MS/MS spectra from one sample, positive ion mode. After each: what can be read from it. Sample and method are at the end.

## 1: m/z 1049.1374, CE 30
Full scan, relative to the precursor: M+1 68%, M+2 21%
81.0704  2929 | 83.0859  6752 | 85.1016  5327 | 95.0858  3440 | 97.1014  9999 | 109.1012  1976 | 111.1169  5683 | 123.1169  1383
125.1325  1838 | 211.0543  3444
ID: Fragments with one fitting formula: 125.1325 C9H17+, 123.1169 C9H15+, 111.1169 C8H15+, 109.1012 C8H13+, 97.1014 C7H13+, 95.0858 C7H11+, 85.1016 C6H13+, 83.0859 C6H11+, 81.0704 C6H9+. RT = 1354 s

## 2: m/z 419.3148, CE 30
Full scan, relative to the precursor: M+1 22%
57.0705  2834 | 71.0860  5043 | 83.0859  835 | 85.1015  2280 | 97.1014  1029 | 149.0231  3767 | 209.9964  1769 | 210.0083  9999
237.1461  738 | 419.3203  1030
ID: Likely formula C26H42O4 ([M+H]+, ion C26H43O4+). Likely class: Benzene and substituted derivatives. (p = 0.71). RT = 1354 s.
Candidates for C26H42O4 [M+H]+, with the chance of each: Maxacalcitol, C=C1C(=CC=C2CCCC3(C)C2CCC3C(C)OCCC(C)(C)O)CC(O)CC1O: 0.30; Diisononyl phthalate, CC(C)CCCCCCOC(=O)c1ccccc1C(=O)OCCCCCCC(C)C: 0.07; Octyl decyl phthalate, CCCCCCCCCCOC(=O)c1ccccc1C(=O)OCCCCCCCC: 0.04; something else: 0.59
Fragment ions: 57.0705 = C4H9+; 71.0860 = C5H11+; 83.0859 = C6H11+; 85.1015 = C6H13+; 97.1014 = C7H13+; 149.0231 = C8H5O3+; 419.3203 = C26H43O4+ (precursor)

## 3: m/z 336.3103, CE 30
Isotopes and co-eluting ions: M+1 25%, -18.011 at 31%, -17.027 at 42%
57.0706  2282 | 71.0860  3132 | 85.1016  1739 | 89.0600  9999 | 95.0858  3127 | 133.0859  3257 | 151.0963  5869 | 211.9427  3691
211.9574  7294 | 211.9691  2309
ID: Tentatively Triethylene Glycol Monododecyl Ether, CCCCCCCCCCCCOCCOCCOCCO or a related isomer (C18H38O4, [M+NH4]+). Likely class: Organooxygen compounds. (p = 0.57). RT = 1354 s.
Candidates for C18H38O4 [M+NH4]+, with the chance of each: Triethylene Glycol Monododecyl Ether, CCCCCCCCCCCCOCCOCCOCCO: 0.57; 2-[2-[2-(5-methylundecoxy)ethoxy]ethoxy]ethanol, CCCCCCC(C)CCCCOCCOCCOCCO: 0.03; something else: 0.40
Fragment ions: 57.0706 = C4H9+; 71.0860 = C5H11+; 85.1016 = C6H13+; 95.0858 = C7H11+; 151.0963 = C6H15O4+ (C12H27N lost)

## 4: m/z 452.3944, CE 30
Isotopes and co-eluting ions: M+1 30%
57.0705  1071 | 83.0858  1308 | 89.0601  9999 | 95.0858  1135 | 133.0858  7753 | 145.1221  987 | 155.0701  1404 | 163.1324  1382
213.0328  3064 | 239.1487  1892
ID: Ion formula probably C24H54NO6+. The call may need more than this one scan. (p = 0.82). RT = 1355 s.
Candidates for C24H50O6 [M+NH4]+, with the chance of each: CCCCCCCCCCCCOCC(C)OCC(C)OCCOCCOCCO: 0.05; CCCCCCCCCCCCCCOCCOCCOCCOCCOCCO: 0.05; something else: 0.90
Fragment ions: 57.0705 = C4H9+; 83.0858 = C6H11+; 95.0858 = C7H11+; 145.1221 = C8H17O2+; 155.0701 = C8H11O3+; 163.1324 = C8H19O3+; 239.1487 = C10H23O6+

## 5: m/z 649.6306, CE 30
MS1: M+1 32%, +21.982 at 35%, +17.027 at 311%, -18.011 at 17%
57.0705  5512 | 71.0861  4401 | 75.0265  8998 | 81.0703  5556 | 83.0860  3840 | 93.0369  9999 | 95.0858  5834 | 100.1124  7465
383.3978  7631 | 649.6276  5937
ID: Fragments with one fitting formula: 100.1124 C6H14N+, 95.0858 C7H11+, 83.0860 C6H11+, 81.0703 C6H9+, 71.0861 C5H11+. RT = 1355 s

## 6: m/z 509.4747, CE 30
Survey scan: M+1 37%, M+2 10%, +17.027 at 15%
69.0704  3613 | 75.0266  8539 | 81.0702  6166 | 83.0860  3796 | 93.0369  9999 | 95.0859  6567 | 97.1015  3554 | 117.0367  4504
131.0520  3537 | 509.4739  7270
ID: Fragments with one fitting formula: 97.1015 C7H13+, 95.0859 C7H11+, 83.0860 C6H11+, 81.0702 C6H9+, 69.0704 C5H9+. Candidate ion formulas, none certain: C33H65OS+, score 0.35. RT = 1356 s

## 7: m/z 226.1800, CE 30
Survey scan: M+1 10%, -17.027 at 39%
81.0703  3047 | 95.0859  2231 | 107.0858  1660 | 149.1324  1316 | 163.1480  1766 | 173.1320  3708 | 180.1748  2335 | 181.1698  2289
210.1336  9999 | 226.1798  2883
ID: Composition C13H24NO2+; not identified further. (p = 0.98). RT = 1356 s.
Fragment ions: 81.0703 = C6H9+ (C7H15NO2 lost); 95.0859 = C7H11+ (C6H13NO2 lost); 107.0858 = C8H11+ (C5H13NO2 lost); 149.1324 = C11H17+ (C2H7NO2 lost); 163.1480 = C12H19+ (CH5NO2 lost); 173.1320 = C13H17+ (2 H2O + NH3 lost); 180.1748 = C12H22N+ (CH2O2 lost); 226.1798 = C13H24NO2+ (precursor)

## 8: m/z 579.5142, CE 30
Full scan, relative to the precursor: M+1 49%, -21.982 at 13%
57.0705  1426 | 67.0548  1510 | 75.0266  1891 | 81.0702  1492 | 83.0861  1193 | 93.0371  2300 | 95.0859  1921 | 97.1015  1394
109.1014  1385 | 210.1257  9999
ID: Fragments with one fitting formula: 109.1014 C8H13+, 97.1015 C7H13+, 95.0859 C7H11+, 83.0861 C6H11+, 81.0702 C6H9+. RT = 1356 s

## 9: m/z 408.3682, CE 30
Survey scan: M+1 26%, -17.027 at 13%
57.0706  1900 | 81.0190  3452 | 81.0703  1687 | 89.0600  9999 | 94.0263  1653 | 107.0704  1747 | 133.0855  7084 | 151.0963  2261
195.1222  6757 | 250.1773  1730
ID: Likely formula C22H46O5 ([M+NH4]+, ion C22H50NO5+). Likely class: Organooxygen compounds. A better scan would help confirm this. (p = 0.79). RT = 1356 s.
Candidates for C22H46O5 [M+NH4]+, with the chance of each: 2-[2-[2-(2-tetradecoxyethoxy)ethoxy]ethoxy]ethanol, CCCCCCCCCCCCCCOCCOCCOCCOCCO: 0.24; something else: 0.76
Fragment ions: 57.0706 = C4H9+; 81.0190 = CH5O4+; 81.0703 = C6H9+; 107.0704 = C4H11O3+; 151.0963 = C6H15O4+; 195.1222 = C8H19O5+

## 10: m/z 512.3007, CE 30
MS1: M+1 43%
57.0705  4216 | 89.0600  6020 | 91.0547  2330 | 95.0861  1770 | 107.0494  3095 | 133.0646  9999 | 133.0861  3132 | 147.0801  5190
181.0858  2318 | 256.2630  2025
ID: Candidate ion formulas, none certain: C30H42NO6+, score 0.63. Assuming C30H42NO6+: peaks explained: 256.2630 C16H34NO+, 181.0858 C10H13O3+, 147.0801 C10H11O+, 133.0646 C9H9O+, 107.0494 C7H7O+, 95.0861 C7H11+, 91.0547 C7H7+, 57.0705 C4H9+. RT = 1356 s

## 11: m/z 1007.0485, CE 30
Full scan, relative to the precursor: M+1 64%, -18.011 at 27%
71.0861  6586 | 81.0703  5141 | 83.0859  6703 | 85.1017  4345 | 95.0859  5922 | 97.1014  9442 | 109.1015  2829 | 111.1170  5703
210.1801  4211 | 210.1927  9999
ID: Fragments with one fitting formula: 111.1170 C8H15+, 109.1015 C8H13+, 97.1014 C7H13+, 95.0859 C7H11+, 85.1017 C6H13+, 83.0859 C6H11+, 81.0703 C6H9+, 71.0861 C5H11+. RT = 1357 s

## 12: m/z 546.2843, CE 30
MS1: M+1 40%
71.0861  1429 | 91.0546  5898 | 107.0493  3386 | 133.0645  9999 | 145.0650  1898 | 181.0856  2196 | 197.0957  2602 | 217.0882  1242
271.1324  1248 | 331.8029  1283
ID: Candidate ion formulas, none certain: C33H40NO6+, score 0.83. Assuming C33H40NO6+: peaks explained: 271.1324 C17H19O3+, 197.0957 C14H13O+, 181.0856 C10H13O3+, 145.0650 C10H9O+, 133.0645 C9H9O+, 107.0493 C7H7O+, 91.0546 C7H7+, 71.0861 C5H11+. RT = 1358 s

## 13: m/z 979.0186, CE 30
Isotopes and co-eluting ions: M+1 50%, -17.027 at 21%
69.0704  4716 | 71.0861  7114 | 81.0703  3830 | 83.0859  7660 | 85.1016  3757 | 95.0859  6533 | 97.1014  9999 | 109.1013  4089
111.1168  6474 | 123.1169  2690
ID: Fragments with one fitting formula: 123.1169 C9H15+, 111.1168 C8H15+, 109.1013 C8H13+, 97.1014 C7H13+, 95.0859 C7H11+, 85.1016 C6H13+, 83.0859 C6H11+, 81.0703 C6H9+, 71.0861 C5H11+, 69.0704 C5H9+. RT = 1358 s

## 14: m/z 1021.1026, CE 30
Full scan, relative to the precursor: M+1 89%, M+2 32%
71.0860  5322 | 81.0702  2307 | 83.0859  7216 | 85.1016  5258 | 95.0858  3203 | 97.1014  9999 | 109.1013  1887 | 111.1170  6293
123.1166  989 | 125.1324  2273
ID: Fragments with one fitting formula: 125.1324 C9H17+, 123.1166 C9H15+, 111.1170 C8H15+, 109.1013 C8H13+, 97.1014 C7H13+, 95.0858 C7H11+, 85.1016 C6H13+, 83.0859 C6H11+, 81.0702 C6H9+, 71.0860 C5H11+. RT = 1359 s

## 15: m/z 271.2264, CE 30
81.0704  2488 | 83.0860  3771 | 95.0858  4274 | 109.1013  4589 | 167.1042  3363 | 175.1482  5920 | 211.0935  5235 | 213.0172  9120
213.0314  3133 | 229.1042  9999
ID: Ion formula probably C16H31O3+. The call may need more than this one scan. The spectrum may be mixed. RT = 1359 s

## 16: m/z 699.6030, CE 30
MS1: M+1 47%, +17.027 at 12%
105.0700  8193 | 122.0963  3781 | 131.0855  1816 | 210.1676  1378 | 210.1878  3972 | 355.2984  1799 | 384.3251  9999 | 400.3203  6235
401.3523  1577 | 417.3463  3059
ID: Ion formula probably C44H79N2O4+. (p = 0.64). RT = 1359 s.
Candidates for C44H78N2O4 [M+H]+, with the chance of each: CCCCCCC(O)CC=CCCCCCCCC(=O)NCc1cccc(CNC(=O)CCCCCCCCCCC(O)CCCCCC)c1 (in silico): 0.15; something else: 0.85
Fragment ions: 105.0700 = C8H9+; 122.0963 = C8H12N+; 131.0855 = C10H11+; 400.3203 = C26H42NO2+; 401.3523 = C26H45N2O+

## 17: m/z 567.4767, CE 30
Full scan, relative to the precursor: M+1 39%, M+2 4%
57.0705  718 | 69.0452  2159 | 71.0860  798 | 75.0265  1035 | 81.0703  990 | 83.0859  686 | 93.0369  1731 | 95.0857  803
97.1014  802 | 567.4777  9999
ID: Fragments with one fitting formula: 97.1014 C7H13+, 95.0857 C7H11+, 83.0859 C6H11+, 81.0703 C6H9+, 71.0860 C5H11+, 69.0452 C3H5N2+. RT = 1359 s

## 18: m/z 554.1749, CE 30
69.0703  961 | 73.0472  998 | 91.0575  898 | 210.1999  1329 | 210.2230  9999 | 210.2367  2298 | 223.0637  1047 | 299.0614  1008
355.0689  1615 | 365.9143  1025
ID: Reads as siloxane background ion. A better scan would help confirm this. (p = 0.93) The spectrum may be mixed. RT = 1360 s

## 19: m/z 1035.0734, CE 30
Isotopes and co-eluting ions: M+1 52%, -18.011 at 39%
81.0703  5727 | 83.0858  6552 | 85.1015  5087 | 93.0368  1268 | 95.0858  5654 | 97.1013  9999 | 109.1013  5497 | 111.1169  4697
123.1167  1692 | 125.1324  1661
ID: Fragments with one fitting formula: 125.1324 C9H17+, 123.1167 C9H15+, 111.1169 C8H15+, 109.1013 C8H13+, 97.1013 C7H13+, 95.0858 C7H11+, 85.1015 C6H13+, 83.0858 C6H11+, 81.0703 C6H9+. RT = 1360 s

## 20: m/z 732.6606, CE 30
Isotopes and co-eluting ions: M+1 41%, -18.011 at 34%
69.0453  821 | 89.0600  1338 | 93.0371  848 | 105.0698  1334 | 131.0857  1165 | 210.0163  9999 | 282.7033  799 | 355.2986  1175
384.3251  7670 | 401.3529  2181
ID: Fragments with one fitting formula: 131.0857 C10H11+, 105.0698 C8H9+, 89.0600 C4H9O2+. RT = 1361 s

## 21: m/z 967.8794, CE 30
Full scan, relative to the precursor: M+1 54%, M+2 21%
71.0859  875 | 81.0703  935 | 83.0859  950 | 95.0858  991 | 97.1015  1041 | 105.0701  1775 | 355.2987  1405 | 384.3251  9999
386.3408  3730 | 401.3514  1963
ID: Fragments with one fitting formula: 105.0701 C8H9+, 97.1015 C7H13+, 95.0858 C7H11+, 83.0859 C6H11+, 81.0703 C6H9+, 71.0859 C5H11+. RT = 1362 s

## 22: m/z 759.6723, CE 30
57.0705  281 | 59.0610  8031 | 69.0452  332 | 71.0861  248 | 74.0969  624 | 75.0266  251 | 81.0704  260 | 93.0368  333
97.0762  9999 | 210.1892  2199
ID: Fragments with one fitting formula: 97.0762 C5H9N2+, 74.0969 C4H12N+. The spectrum may be mixed. RT = 1362 s

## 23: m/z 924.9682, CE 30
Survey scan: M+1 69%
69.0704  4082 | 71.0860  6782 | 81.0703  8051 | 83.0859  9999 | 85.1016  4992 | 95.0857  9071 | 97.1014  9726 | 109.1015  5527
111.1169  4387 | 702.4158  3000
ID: Fragments with one fitting formula: 111.1169 C8H15+, 109.1015 C8H13+, 97.1014 C7H13+, 95.0857 C7H11+, 85.1016 C6H13+, 83.0859 C6H11+, 81.0703 C6H9+, 71.0860 C5H11+, 69.0704 C5H9+. RT = 1362 s

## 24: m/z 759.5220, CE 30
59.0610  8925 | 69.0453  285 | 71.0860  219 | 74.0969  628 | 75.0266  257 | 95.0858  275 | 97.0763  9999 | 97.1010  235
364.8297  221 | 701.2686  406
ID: Fragments with one fitting formula: 97.0763 C5H9N2+, 74.0969 C4H12N+. The spectrum may be mixed. RT = 1362 s

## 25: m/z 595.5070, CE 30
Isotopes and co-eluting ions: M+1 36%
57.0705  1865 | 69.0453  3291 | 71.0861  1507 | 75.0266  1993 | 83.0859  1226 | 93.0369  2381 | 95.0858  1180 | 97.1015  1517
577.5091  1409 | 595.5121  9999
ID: Fragments with one fitting formula: 97.1015 C7H13+, 95.0858 C7H11+, 83.0859 C6H11+, 71.0861 C5H11+, 69.0453 C3H5N2+. RT = 1362 s

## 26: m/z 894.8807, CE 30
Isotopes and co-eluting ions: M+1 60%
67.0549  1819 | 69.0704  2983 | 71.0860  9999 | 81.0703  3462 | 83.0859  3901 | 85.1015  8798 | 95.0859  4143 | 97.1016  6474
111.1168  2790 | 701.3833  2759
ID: Fragments with one fitting formula: 111.1168 C8H15+, 97.1016 C7H13+, 95.0859 C7H11+, 85.1015 C6H13+, 83.0859 C6H11+, 81.0703 C6H9+, 71.0860 C5H11+, 69.0704 C5H9+. RT = 1363 s

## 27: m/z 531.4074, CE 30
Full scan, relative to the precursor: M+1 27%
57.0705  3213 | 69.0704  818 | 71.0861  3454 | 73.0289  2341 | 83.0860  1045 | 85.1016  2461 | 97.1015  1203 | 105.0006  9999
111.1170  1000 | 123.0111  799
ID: [M+H]+ of C30H58O5S; probably CCCCCCCCCCCCOC(=O)CCSCCC(=O)OCCCCCCC(O)CCCCC or a near isomer. Likely class: Carboxylic acids and derivatives. (p = 0.83). RT = 1363 s.
Candidates for C30H58O5S [M+H]+, with the chance of each: Didodecyl 3,3'-sulphinylbispropionate, CCCCCCCCCCCCOC(=O)CC[S+]([O-])CCC(=O)OCCCCCCCCCCCC: 0.30; CCCCCCCCCCCCOC(=O)CCSCCC(=O)OCCCCCCC(O)CCCCC: 0.05; CCCCCCCCCCCCOC(=O)CCSCC(O)C(=O)OCCCCCCCCCCCC: 0.04; CC(C)CCCCCCCCCOC(=O)CC[S+]([O-])CCC(=O)OCCCCCCCCCC(C)C (in silico): 0.03; CCCCCCCCCCCCOC(=O)CCSCCC(=O)OCCCCCCCCCCCCO (in silico): 0.03; something else: 0.55
Fragment ions: 57.0705 = C4H9+; 69.0704 = C5H9+; 71.0861 = C5H11+; 73.0289 = C3H5O2+; 83.0860 = C6H11+; 85.1016 = C6H13+; 97.1015 = C7H13+; 105.0006 = C3H5O2S+; 111.1170 = C8H15+; 123.0111 = C3H7O3S+

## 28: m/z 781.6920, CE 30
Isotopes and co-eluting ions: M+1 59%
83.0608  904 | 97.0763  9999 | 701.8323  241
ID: Fragments with one fitting formula: 97.0763 C5H9N2+, 83.0608 C4H7N2+. RT = 1363 s

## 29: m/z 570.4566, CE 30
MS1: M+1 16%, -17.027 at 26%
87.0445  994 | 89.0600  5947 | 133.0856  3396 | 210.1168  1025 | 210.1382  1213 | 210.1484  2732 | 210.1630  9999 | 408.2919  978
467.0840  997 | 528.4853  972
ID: Ion formula probably C29H64NO9+. RT = 1363 s

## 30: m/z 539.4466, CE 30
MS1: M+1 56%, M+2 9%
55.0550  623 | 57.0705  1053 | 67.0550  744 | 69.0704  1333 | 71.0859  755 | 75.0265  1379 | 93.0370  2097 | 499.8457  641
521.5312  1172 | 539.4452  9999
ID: Fragments with one fitting formula: 71.0859 C5H11+, 69.0704 C5H9+. RT = 1364 s

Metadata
Mass spectrometer: Thermo Q Exactive HF-X Orbitrap
Method: reversed phase C30, polarity switching
Run type: pooled QC
This injection: chromatography: Reversed phase; Thermo Accucore C30 (150 x 2.1 mm, 2.6 µm); sec fraction: QC Pool; material: Blood (plasma); sample source: Plasma VLDL Fraction
Project: Lipidomics characterization from plasma VLDL fractions isolated from human PNPLA3 wild type and human PNPLA3(I148M) knock in mice.
